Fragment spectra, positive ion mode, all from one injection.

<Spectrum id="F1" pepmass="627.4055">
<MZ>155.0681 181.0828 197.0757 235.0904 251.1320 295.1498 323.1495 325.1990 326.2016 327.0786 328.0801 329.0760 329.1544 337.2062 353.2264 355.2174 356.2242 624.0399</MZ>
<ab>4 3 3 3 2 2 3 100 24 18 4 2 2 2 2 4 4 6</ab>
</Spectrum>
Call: Tentative composition C32H60NaO10+. RT = 2.3 min

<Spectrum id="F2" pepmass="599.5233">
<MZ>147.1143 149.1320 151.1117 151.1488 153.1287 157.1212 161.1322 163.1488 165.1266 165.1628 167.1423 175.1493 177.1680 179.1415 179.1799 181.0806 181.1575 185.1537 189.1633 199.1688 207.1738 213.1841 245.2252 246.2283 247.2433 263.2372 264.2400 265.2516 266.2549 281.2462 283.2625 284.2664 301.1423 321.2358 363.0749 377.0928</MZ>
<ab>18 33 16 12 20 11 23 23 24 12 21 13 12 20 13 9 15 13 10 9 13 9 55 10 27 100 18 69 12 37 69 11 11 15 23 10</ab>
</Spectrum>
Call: Tentative composition C36H71O6+. RT = 2.7 min.
Assigned peaks: 283.2625 C18H35O2+; 281.2462 C18H33O2+; 265.2516 C18H33O+; 263.2372 C18H31O+; 245.2252 C18H29+; 213.1841 C13H25O2+; 207.1738 C14H23O+; 199.1688 C12H23O2+; 189.1633 C14H21+; 185.1537 C11H21O2+; 181.1575 C12H21O+; 179.1799 C13H23+; 167.1423 C11H19O+; 165.1628 C12H21+; 165.1266 C11H17O+; 161.1322 C12H17+; 157.1212 C9H17O2+; 151.1488 C11H19+; 151.1117 C10H15O+; 149.1320 C11H17+
Possible structures for C36H70O6 [M+H]+ (probability): 12-hydroxy-2-(12-hydroxyoctadecanoyloxy)octadecanoic acid, CCCCCCC(O)CCCCCCCCCCC(=O)OC(CCCCCCCCCC(O)CCCCCC)C(=O)O (0.04); CCCCCCC(O)CCCCCCCCCCC(=O)OC(CCCCCC)CCC(O)CCCCCCCC(=O)O (in silico) (0.03); CCCCCCC(CCCCCCCCCCC(=O)O)OC(=O)CCCCCCCCCCC(O)CCCCCCO (in silico) (0.03); something else (0.90)

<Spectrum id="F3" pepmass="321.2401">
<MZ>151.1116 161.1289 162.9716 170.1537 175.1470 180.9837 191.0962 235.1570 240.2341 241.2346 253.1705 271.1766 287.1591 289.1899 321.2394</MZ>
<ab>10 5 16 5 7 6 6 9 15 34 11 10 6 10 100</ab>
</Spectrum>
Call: Tentative composition C18H34NaO3+. This scan alone may not settle the call. RT = 2.8 min

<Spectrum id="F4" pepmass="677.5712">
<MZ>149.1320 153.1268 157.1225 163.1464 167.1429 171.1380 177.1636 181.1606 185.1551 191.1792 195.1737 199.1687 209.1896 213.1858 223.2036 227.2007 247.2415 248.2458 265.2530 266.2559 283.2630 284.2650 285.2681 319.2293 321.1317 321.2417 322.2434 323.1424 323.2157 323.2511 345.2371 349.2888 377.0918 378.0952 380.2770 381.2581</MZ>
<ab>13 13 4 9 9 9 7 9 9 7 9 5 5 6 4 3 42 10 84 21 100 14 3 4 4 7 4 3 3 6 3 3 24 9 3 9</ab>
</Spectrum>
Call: The ion is C42H77O6+. This scan alone may not settle the call. RT = 3.1 min.
Assigned peaks: 321.2417 C20H33O3+; 283.2630 C18H35O2+; 247.2415 C18H31+; 209.1896 C14H25O+; 199.1687 C12H23O2+; 195.1737 C13H23O+; 191.1792 C14H23+; 177.1636 C13H21+; 171.1380 C10H19O2+; 167.1429 C11H19O+; 157.1225 C9H17O2+; 153.1268 C10H17O+; 149.1320 C11H17+

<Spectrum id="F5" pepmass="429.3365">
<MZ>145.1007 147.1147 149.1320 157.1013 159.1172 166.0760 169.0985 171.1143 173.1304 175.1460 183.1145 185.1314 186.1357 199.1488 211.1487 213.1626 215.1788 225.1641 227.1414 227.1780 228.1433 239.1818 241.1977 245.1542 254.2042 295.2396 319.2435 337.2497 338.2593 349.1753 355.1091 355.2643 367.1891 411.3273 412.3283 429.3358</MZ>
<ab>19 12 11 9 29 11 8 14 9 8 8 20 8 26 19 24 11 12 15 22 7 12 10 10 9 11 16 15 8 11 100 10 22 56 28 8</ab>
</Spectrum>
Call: The ion is C28H45O3+. This scan alone may not settle the call. RT = 3.1 min

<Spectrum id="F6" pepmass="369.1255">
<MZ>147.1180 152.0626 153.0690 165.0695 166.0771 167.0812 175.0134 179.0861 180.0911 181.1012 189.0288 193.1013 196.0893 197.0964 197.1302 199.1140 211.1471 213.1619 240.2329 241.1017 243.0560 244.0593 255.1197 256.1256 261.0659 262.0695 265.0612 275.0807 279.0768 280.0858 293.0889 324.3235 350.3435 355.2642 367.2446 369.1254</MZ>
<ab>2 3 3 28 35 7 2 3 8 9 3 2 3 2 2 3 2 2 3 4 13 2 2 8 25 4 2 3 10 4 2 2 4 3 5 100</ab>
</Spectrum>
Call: C21H22O4P+; most likely C21H21O4P as [M+H]+. No structure assigned. Class: Organic phosphoric acids and derivatives. RT = 3.5 min.
Assigned peaks: 369.1254 C21H22O4P+ (precursor); 280.0858 C14H17O4P+•; 279.0768 C14H16O4P+ loss of C7H6; 265.0612 C13H14O4P+; 211.1471 C16H19+; 197.0964 C14H13O+; 193.1013 C15H13+; 181.1012 C14H13+; 179.0861 C14H11+; 166.0771 C13H10+•; 165.0695 C13H9+; 153.0690 C12H9+
Possible structures for C21H21O4P [M+H]+ (probability): Tri-o-tolyl phosphate, Cc1ccccc1OP(=O)(Oc1ccccc1C)Oc1ccccc1C (0.21); Tris(4-methylphenyl) phosphate, Cc1ccc(OP(=O)(Oc2ccc(C)cc2)Oc2ccc(C)cc2)cc1 (0.15); Tri-m-Tolyl Phosphate, Cc1cccc(OP(=O)(Oc2cccc(C)c2)Oc2cccc(C)c2)c1 (0.11); Cc1ccc(OP(=O)(Oc2cccc(C)c2)Oc2cccc(C)c2)cc1 (0.03); something else (0.50)

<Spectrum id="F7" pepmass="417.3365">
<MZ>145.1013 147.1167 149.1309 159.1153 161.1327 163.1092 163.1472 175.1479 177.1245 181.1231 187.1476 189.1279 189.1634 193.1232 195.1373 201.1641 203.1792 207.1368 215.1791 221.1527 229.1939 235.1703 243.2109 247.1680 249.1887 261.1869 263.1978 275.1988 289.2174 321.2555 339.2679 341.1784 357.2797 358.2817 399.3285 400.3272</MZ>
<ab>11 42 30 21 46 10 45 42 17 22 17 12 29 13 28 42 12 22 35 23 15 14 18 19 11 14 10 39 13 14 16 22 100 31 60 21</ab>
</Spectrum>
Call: The ion is C27H45O3+. Class: Steroids and steroid derivatives. RT = 3.7 min.
Assigned peaks: 339.2679 C24H35O+ loss of C3H10O2; 247.1680 C16H23O2+; 243.2109 C18H27+; 229.1939 C17H25+; 221.1527 C14H21O2+; 215.1791 C16H23+; 207.1368 C13H19O2+; 203.1792 C15H23+; 201.1641 C15H21+; 195.1373 C12H19O2+; 189.1634 C14H21+; 189.1279 C13H17O+; 187.1476 C14H19+; 175.1479 C13H19+; 163.1472 C12H19+; 161.1327 C12H17+; 147.1167 C11H15+; 145.1013 C11H13+
Possible structures for C27H46O4 [M+H-H2O]+ (probability): CC(C)OC(=O)CCC(C)C1CCC2C3CC(O)C4CC(O)CCC4(C)C3CCC12C (in silico) (0.12); CC(C)OC(=O)CCC(C)C1CCC2C3C(O)CC4CC(O)CCC4(C)C3CCC12C (0.12); CC(C)OC1CC2CC(O)CCC2(C)C2CCC3(C)C(C(C)CCC(=O)O)CCC3C12 (0.06); something else (0.70)

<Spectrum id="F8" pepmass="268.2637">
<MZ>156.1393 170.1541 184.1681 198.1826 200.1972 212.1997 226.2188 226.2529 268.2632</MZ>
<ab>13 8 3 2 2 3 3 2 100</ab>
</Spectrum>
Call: Tentative composition C17H34NO+. This scan alone may not settle the call. RT = 3.9 min

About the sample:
Instrument: maXis
Material: synthetic acyl ester mixture with fatty acid C13:1
Method: LC-MS/MS, maXis Q-ToF, positive mode
Run type: standard
Project: Synthetic mixtures of acyl esters
Repository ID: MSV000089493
